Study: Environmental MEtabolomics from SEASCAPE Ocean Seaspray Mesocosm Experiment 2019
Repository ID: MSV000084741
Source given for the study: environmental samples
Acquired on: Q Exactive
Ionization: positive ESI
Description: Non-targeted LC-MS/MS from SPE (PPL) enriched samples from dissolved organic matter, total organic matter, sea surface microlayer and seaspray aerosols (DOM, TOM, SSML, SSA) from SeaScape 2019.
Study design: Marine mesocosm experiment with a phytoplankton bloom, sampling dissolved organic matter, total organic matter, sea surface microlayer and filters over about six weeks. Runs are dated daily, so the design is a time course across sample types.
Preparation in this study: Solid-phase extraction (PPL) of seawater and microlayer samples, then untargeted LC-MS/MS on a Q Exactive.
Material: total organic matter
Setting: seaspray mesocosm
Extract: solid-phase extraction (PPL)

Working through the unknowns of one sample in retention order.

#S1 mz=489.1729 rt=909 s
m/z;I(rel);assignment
95.086;16;C7H11+
109.102;23;C8H13+
119.086;26;C9H11+
123.081;18;C8H11O+
133.101;19;C10H13+
135.082;20;
139.074;19;
149.023;69;C8H5O3+
191.107;14;C12H15O2+
193.051;24;
207.065;38;C11H11O4+
373.090;100;C17H18NaO8+
373.168;32;
391.182;23;
417.255;30;
-> Best ion formula, uncertain: C23H30NaO10+. A better scan would help confirm this. (p = 0.69)

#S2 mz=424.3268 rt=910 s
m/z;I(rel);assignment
57.033;100;C3H5O+
59.049;35;C3H7O+
81.070;17;C6H9+
97.065;16;C6H9O+
99.080;34;C6H11O+
115.075;61;C6H11O2+
117.091;15;C6H13O2+
157.122;73;C9H17O2+
272.061;4;
296.871;4;
-> [M+NH4]+ of C21H42O7; best candidate, uncertain: C=CCOCC(C)OCC(C)OCC(C)OCC(C)OCC(C)OCC(C)O. Likely class: Organooxygen compounds. (p = 0.62).
Structure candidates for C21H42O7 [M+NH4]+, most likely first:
- 62% C=CCOCC(C)OCC(C)OCC(C)OCC(C)OCC(C)OCC(C)O
- 3% C=CCOC(C)COC(C)COC(C)COC(C)COC(C)COC(C)CO (in silico)
- 35% not listed

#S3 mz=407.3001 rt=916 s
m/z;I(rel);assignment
57.033;100;C3H5O+
58.037;5;
59.049;48;C3H7O+
75.044;7;C3H7O2+
79.054;4;C6H7+
81.070;20;C6H9+
97.065;13;C6H9O+
99.080;27;C6H11O+
115.075;54;C6H11O2+
117.091;10;C6H13O2+
157.122;29;C9H17O2+
-> [M+H]+ of C21H42O7; best candidate, uncertain: C=CCOCC(C)OCC(C)OCC(C)OCC(C)OCC(C)OCC(C)O. Likely class: Organooxygen compounds. (p = 0.55).
Structure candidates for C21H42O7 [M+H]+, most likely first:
- 55% C=CCOCC(C)OCC(C)OCC(C)OCC(C)OCC(C)OCC(C)O
- 45% not listed

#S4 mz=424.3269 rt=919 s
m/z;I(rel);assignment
57.033;100;C3H5O+
59.049;35;C3H7O+
75.044;5;C3H7O2+
81.070;15;C6H9+
97.065;13;C6H9O+
99.080;35;C6H11O+
101.097;5;C6H13O+
115.075;51;C6H11O2+
117.091;12;C6H13O2+
157.122;68;C9H17O2+
-> [M+NH4]+ of C21H42O7; best candidate, uncertain: C=CCOCC(C)OCC(C)OCC(C)OCC(C)OCC(C)OCC(C)O. Likely class: Organooxygen compounds. (p = 0.62).
Structure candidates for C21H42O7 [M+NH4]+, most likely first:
- 62% C=CCOCC(C)OCC(C)OCC(C)OCC(C)OCC(C)OCC(C)O
- 3% C=CCOC(C)COC(C)COC(C)COC(C)COC(C)COC(C)CO (in silico)
- 35% not listed

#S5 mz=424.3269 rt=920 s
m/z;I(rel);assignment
57.033;100;C3H5O+
59.049;34;C3H7O+
69.069;4;C5H9+
75.044;6;C3H7O2+
81.070;18;C6H9+
97.064;14;C6H9O+
99.080;44;C6H11O+
101.096;5;C6H13O+
115.075;55;C6H11O2+
117.091;17;C6H13O2+
157.122;82;C9H17O2+
-> [M+NH4]+ of C21H42O7; best candidate, uncertain: C=CCOCC(C)OCC(C)OCC(C)OCC(C)OCC(C)OCC(C)O. Likely class: Organooxygen compounds. (p = 0.62).
Structure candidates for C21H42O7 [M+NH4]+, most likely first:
- 62% C=CCOCC(C)OCC(C)OCC(C)OCC(C)OCC(C)OCC(C)O
- 3% C=CCOC(C)COC(C)COC(C)COC(C)COC(C)COC(C)CO (in silico)
- 35% not listed

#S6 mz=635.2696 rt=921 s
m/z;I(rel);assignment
149.023;100;C8H5O3+
189.055;46;C11H9O3+
193.049;36;C10H9O4+
207.065;42;C11H11O4+
233.081;8;C13H13O4+
247.096;5;C14H15O4+
251.091;4;C13H15O5+
255.086;24;C12H15O6+
295.117;37;C15H19O6+
323.149;25;C17H23O6+
341.065;15;C18H13O7+
355.081;5;C19H15O7+
359.077;4;C18H15O8+
385.091;7;C20H17O8+
563.377;5;
-> C32H43O13+; most likely C32H42O13 as [M+H]+. No structure assigned. Another ion of the same compound would help confirm this. (p = 0.76)

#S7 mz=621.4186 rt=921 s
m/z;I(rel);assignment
83.947;18;
149.024;100;C8H5O3+
193.049;42;C10H9O4+
217.085;29;C13H13O3+
269.066;26;
401.128;28;
-> [M+Na]+ of C30H62O11; a weak lead is PPG (10), CC(O)COC(C)COC(C)COC(C)COC(C)COC(C)COC(C)COC(C)COC(C)COC(C)CO or something close to it. Likely class: Organooxygen compounds. Another ion of the same compound would help confirm this. (p = 0.60)

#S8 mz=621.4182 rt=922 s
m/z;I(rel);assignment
149.024;100;C8H5O3+
193.050;66;C10H9O4+
401.130;45;
-> [M+Na]+ of C30H62O11; a weak lead is PPG (10), CC(O)COC(C)COC(C)COC(C)COC(C)COC(C)COC(C)COC(C)COC(C)COC(C)CO or something close to it. Likely class: Organooxygen compounds. Another ion of the same compound would help confirm this. (p = 0.60)

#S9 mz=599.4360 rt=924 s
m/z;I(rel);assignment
57.033;6;C3H5O+
59.049;100;C3H7O+
97.065;5;C6H9O+
115.076;7;C6H11O2+
117.091;34;C6H13O2+
149.024;10;C8H5O3+
193.050;9;C10H9O4+
295.120;10;
377.999;5;
427.055;5;
-> Likely PPG (10), CC(O)COC(C)COC(C)COC(C)COC(C)COC(C)COC(C)COC(C)COC(C)COC(C)CO (C30H62O11, [M+H]+). Likely class: Organooxygen compounds. (p = 0.70).
Structure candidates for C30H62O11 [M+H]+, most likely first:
- 70% PPG (10), CC(O)COC(C)COC(C)COC(C)COC(C)COC(C)COC(C)COC(C)COC(C)COC(C)CO
- 5% CC(O)COC(C)COC(C)COC(C)COC(C)COCC(C)OCC(C)OCC(C)OCC(C)OCC(C)O
- 25% not listed

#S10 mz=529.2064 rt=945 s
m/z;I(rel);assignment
69.070;5;C5H9+
149.023;100;C8H5O3+
189.055;23;C11H9O3+
193.050;26;C10H9O4+
217.086;24;C13H13O3+
255.087;6;C12H15O6+
261.113;6;C15H17O4+
341.066;24;C18H13O7+
385.092;5;C20H17O8+
427.139;5;C23H23O8+
-> Best ion formula, uncertain: C28H33O10+. (p = 0.75)

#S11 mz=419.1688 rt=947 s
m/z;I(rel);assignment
69.067;7;
69.071;23;
99.009;6;
149.023;100;C8H5O3+
167.034;6;C8H7O4+
185.081;5;C9H13O4+
217.086;40;C13H13O3+
235.097;15;C13H15O4+
419.168;23;C20H28NaO8+ (precursor)
-> Best ion formula, uncertain: C20H28NaO8+. Another ion of the same compound would help confirm this. (p = 0.72)

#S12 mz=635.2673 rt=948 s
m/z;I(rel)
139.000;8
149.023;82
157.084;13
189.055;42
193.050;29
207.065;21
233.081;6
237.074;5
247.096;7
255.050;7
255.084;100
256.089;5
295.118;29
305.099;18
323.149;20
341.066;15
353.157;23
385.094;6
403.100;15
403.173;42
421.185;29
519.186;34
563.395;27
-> Ranked ion formulas (unconfirmed): C30H44NaO13+ (score 0.24, explains 89%).

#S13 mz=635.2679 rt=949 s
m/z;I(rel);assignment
139.000;8;
149.023;96;C8H5O3+
157.084;13;
171.044;5;C11H7O2+
189.054;49;C11H9O3+
193.049;31;C10H9O4+
207.065;22;C11H11O4+
233.081;6;C13H13O4+
237.074;6;
247.096;9;C14H15O4+
255.049;7;C11H11O7+
255.084;100;
265.107;4;C14H17O5+
295.117;33;C15H19O6+
305.099;18;
309.133;5;C16H21O6+
323.149;28;C17H23O6+
341.066;19;C18H13O7+
353.156;23;
385.091;8;C20H17O8+
403.100;15;
403.172;37;
421.184;29;C22H29O8+
519.186;41;C26H31O11+
563.377;19;
635.269;13;C32H43O13+ (precursor)
-> Best ion formula, uncertain: C32H43O13+. Another ion of the same compound would help confirm this. (p = 0.60)

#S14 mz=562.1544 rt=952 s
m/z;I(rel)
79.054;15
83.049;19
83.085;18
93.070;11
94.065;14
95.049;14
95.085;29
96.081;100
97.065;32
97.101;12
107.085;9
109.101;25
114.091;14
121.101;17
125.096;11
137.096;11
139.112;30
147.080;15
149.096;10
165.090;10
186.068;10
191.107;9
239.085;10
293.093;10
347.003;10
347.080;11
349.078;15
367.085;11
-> Ranked ion formulas (unconfirmed): C30H28NO8S+ (score 0.09, explains 100%). Fragments with one fitting formula: 149.096 C10H13O+, 139.112 C9H15O+, 137.096 C9H13O+, 125.096 C8H13O+, 121.101 C9H13+, 114.091 C6H12NO+, 109.101 C8H13+, 107.085 C8H11+, 97.101 C7H13+, 97.065 C6H9O+, 96.081 C6H10N+, 95.085 C7H11+, 95.049 C6H7O+, 94.065 C6H8N+, 93.070 C7H9+, 83.085 C6H11+, 83.049 C5H7O+, 79.054 C6H7+.

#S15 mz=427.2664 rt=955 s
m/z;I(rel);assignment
149.024;1;C8H5O3+
385.220;10;C18H34NaO7+ loss of C3H6
386.223;2;
427.267;100;C21H40NaO7+ (precursor)
-> Best ion formula, uncertain: C21H40NaO7+. (p = 0.70)

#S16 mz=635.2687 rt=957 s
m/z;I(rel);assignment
139.000;10;
149.023;65;C8H5O3+
157.083;13;
189.055;24;C11H9O3+
193.049;34;C10H9O4+
207.065;19;C11H11O4+
237.075;7;C12H13O5+
255.050;11;C11H11O7+
255.084;100;
256.090;5;
295.118;19;C15H19O6+
305.100;16;
323.151;12;
341.066;10;C18H13O7+
353.157;28;
385.101;5;
403.101;11;C20H19O9+
403.173;38;
404.185;6;
421.186;18;C22H29O8+
519.188;29;C26H31O11+
520.202;6;
563.397;5;
635.269;8;C32H43O13+ (precursor)
-> C32H43O13+; most likely C32H42O13 as [M+H]+. No structure assigned. Another ion of the same compound would help confirm this. (p = 0.76)

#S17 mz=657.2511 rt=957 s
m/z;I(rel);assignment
149.023;15;C8H5O3+
171.006;5;
193.050;4;C10H9O4+
277.068;53;C12H14NaO6+
278.073;5;
305.100;82;C14H18NaO6+
306.102;10;
375.141;100;C18H24NaO7+
376.145;17;
403.173;78;C20H28NaO7+
404.176;15;
541.102;8;
541.185;85;
542.171;22;
-> C32H42NaO13+; most likely C32H42O13 as [M+Na]+. No structure assigned. (p = 0.81)

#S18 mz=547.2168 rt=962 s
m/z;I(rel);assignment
149.023;100;C8H5O3+
189.055;16;C11H9O3+
207.065;54;C11H11O4+
323.148;12;C17H23O6+
355.081;10;C19H15O7+
-> Best ion formula, uncertain: C28H35O11+. (p = 0.58)

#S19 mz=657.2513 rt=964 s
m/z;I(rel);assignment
149.023;19;C8H5O3+
193.050;15;C10H9O4+
277.068;21;C12H14NaO6+
305.100;38;C14H18NaO6+
306.106;4;
375.142;46;C18H24NaO7+
376.146;8;
403.173;34;C20H28NaO7+
404.177;5;
425.085;20;C20H18NaO9+
541.066;7;
541.104;11;
541.187;100;
542.191;27;
-> C32H42NaO13+; most likely C32H42O13 as [M+Na]+. No structure assigned. (p = 0.80)
